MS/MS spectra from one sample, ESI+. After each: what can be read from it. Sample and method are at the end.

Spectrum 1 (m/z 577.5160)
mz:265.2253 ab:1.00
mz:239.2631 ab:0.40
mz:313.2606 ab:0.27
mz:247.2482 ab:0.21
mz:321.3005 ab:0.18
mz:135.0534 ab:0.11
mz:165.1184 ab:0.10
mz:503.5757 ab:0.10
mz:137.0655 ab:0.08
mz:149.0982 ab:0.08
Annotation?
Composition C37H69O4+; not identified further. This scan alone may not settle the call. Some main peaks are unassigned, so the spectrum may be mixed. It comes off at 28.2 min.

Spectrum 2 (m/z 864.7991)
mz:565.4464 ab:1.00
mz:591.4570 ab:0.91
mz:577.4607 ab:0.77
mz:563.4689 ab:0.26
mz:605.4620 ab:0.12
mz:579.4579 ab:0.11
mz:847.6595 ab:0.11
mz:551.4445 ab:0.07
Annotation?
Composition C54H106NO6+; not identified further. This scan alone may not settle the call. Some main peaks are unassigned, so the spectrum may be mixed. It comes off at 28.4 min.

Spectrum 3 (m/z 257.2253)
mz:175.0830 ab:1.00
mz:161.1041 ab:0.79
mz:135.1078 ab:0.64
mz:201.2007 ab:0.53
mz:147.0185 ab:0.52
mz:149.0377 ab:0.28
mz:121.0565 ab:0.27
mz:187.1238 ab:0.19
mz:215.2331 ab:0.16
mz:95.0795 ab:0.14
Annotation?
Composition C19H29+; not identified further. This scan alone may not settle the call. Some main peaks are unassigned, so the spectrum may be mixed. It comes off at 28.4 min.

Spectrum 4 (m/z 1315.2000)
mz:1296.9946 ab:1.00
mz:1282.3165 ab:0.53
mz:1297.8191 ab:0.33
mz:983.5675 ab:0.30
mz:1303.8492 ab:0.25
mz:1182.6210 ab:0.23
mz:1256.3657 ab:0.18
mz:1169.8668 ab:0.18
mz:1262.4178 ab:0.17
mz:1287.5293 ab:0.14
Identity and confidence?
Best ion formula, uncertain: C90H156NO4+. This ion alone may not settle the call. Some main peaks are unassigned, so the spectrum may be mixed. It comes off at 28.3 min.

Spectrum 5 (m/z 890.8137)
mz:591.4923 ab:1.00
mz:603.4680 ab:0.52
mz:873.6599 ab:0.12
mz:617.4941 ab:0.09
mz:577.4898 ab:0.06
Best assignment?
Best ion formula, uncertain: C56H108NO6+. Some main peaks are unassigned, so the spectrum may be mixed. It comes off at 28.2 min.

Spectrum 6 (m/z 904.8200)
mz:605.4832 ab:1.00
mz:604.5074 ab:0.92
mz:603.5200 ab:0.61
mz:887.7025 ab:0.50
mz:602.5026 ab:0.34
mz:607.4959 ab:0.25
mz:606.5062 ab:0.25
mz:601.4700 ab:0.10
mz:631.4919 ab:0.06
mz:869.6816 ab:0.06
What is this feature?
Composition C57H108NO6+; not identified further. What was isolated is the M+2 isotope of that ion. It comes off at 28.2 min.

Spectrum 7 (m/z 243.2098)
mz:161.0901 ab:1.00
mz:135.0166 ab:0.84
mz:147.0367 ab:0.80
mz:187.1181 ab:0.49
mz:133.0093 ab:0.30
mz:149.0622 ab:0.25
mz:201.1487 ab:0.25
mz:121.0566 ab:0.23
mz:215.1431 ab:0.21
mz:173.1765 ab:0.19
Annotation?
Composition C18H27+; not identified further. This scan alone may not settle the call. Some main peaks are unassigned, so the spectrum may be mixed. It comes off at 28.4 min.

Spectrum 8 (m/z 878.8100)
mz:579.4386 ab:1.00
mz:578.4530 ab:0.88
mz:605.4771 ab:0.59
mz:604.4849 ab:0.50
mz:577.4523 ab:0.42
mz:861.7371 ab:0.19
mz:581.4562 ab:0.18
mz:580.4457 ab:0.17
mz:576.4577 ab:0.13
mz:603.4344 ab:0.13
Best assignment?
Best ion formula, uncertain: C55H108NO6+. This scan alone may not settle the call. Some main peaks are unassigned, so the spectrum may be mixed. It comes off at 28.3 min.

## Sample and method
Acquired on: LTQ Velos ETD
Preparation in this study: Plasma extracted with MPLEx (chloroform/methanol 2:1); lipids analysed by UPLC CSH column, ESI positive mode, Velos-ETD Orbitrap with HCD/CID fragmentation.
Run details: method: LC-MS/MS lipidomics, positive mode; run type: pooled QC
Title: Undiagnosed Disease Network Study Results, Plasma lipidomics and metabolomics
